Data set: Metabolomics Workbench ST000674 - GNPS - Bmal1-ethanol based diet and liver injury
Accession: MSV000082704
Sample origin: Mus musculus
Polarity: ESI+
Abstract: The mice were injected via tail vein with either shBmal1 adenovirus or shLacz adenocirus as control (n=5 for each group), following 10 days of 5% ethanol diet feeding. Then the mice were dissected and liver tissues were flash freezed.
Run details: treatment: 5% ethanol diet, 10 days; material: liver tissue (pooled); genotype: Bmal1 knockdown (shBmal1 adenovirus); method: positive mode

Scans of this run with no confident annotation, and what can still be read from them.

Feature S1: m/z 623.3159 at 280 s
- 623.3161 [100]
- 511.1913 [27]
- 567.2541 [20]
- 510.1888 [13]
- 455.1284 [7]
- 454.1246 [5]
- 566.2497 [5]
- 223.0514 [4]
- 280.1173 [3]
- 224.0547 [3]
Tentative composition C33H51O7P2+. What was isolated is the M+2 isotope of that ion.

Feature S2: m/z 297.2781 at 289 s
- 297.2797 [100] C19H37O2+ precursor
- 265.2542 [55] C18H33O+ (loss of CH4O)
- 247.2426 [49] C18H31+ (loss of CH6O2)
- 135.1173 [13] C10H15+
- 69.0736 [12]
- 83.0872 [11]
- 121.1023 [10]
- 149.1336 [10]
- 195.1786 [9]
- 165.1648 [8] C12H21+
Likely the lipid FA 18:1 methyl ester (C19H36O2, [M+H]+). Estimated probability 0.76.

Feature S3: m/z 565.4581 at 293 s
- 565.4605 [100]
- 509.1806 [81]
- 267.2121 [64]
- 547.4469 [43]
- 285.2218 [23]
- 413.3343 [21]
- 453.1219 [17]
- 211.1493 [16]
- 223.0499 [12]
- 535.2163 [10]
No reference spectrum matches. No formula scored well. Losses from the precursor: H2O to 547.4469.

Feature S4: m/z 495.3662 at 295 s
- 419.3527 [100] C27H47O3+ (loss of C2H4O3)
- 495.3690 [82] C29H51O6+ precursor
- 153.0541 [22] C8H9O3+
- 413.2652 [17]
- 125.0595 [9] C7H9O2+
- 169.0431 [6]
- 157.0493 [3]
- 141.0553 [3]
Tentative composition C29H51O6+. This ion alone may not settle the call. Estimated probability 0.78.

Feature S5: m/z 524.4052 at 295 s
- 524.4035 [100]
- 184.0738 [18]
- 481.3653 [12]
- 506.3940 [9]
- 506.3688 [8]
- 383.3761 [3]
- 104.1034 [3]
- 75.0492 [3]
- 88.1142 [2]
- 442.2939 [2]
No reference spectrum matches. Candidate ion formulas, none certain: C29H54N3O5+, score 0.61. Top candidate: [M+H]+ of C29H53N3O5. Under C29H54N3O5+: fragments: 506.3940 C29H52N3O4+, 481.3653 C27H49N2O5+. Losses from the precursor: H2O to 506.3940.

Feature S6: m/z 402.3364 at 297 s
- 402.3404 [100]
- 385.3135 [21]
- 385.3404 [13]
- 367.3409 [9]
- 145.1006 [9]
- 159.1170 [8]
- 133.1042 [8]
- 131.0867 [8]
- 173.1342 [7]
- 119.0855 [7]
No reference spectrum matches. No formula scored well. By mass alone: 159.1170 C12H15+, 145.1006 C11H13+, 119.0855 C9H11+.

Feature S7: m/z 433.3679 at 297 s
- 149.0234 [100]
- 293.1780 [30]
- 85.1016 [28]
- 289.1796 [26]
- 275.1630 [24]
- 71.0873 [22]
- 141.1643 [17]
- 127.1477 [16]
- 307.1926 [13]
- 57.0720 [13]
Tentative composition C28H49O3+.

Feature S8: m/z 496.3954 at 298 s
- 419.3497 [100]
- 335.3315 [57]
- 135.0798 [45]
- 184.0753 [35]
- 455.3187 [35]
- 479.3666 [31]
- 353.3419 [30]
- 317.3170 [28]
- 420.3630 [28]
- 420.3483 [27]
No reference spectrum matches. No formula scored well.

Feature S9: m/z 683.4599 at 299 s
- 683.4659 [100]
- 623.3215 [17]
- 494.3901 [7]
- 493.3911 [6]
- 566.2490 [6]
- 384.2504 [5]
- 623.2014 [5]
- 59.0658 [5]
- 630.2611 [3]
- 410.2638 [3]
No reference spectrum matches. No formula scored well.

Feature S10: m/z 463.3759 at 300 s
- 445.3666 [100] C29H49O3+ (loss of H2O)
- 417.3688 [60]
- 428.3637 [50] C29H48O2+•
- 403.2940 [31]
- 403.3595 [31] C27H47O2+ (loss of C2H4O2)
- 399.3599 [25] C28H47O+ (loss of CH2O2 + H2O)
- 177.0930 [25]
- 421.3654 [15] C27H49O3+ (loss of C2H2O)
- 385.3536 [15]
- 427.3450 [14]
C29H51O4+; most likely C29H50O4 as [M+H]+. No structure assigned. This scan alone may not settle the call. Estimated probability 0.82.
Possible structures for C29H50O4 [M+H]+ (probability): 0.11 CC1=C(C)C(=O)C2(CCC(C)(O)CCCC(C)CCCC(C)CCCC(C)C)OC2(C)C1=O | 0.10 Alpha-Tocospiro A, CC(=O)C1(O)C(C)=C(C)C(=O)C12CCC(C)(CCCC(C)CCCC(C)CCCC(C)C)O2 | 0.10 CC1=C(CCC(C)(O)CCCC(C)CCCC(C)CCCC(C)C)C(=O)C2(C)OC2(C)C1=O | 0.05 CC(=O)C12OC(C)(CCCC(C)CCCC(C)CCCC(C)C)CCC1(O)C(=O)C(C)=C2C | 0.03 CC1=C2CCC(C)(CCCC(C)CCCC(C)CCCC(C)C)OC23OC3(C)C(C)(O)C1=O | 0.61 something else

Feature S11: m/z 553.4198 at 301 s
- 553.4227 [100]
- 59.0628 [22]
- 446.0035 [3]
The ion is C31H57N2O6+. This ion alone may not settle the call.

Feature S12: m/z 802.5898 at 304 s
- 184.0737 [100] C5H15NO4P+
- 784.5819 [79] C44H83NO8P+ (loss of H2O)
- 661.4838 [29] C36H70O8P+
- 759.4621 [15]
- 635.4269 [12] C33H64O9P+
- 785.4583 [9]
- 743.4736 [7]
- 784.5408 [6]
- 363.2904 [6] C23H39O3+
- 643.5178 [6]
Tentative composition C44H85NO9P+. Estimated probability 0.63.

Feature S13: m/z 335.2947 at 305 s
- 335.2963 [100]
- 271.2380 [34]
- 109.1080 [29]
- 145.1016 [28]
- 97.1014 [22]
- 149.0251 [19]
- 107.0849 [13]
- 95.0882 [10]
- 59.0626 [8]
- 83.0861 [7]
Tentative composition C22H39O2+. This scan alone may not settle the call.

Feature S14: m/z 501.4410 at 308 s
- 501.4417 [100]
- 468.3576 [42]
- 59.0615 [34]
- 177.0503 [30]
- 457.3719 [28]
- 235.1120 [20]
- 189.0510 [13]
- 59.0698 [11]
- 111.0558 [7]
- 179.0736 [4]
Tentative composition C32H57N2O2+. This ion alone may not settle the call.

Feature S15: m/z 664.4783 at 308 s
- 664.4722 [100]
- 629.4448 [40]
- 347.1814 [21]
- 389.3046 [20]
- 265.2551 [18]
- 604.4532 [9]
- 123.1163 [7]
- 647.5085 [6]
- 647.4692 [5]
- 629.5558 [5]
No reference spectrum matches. No formula scored well. Losses from the precursor: H2O + NH3 to 629.4448. By mass alone: 123.1163 C9H15+.
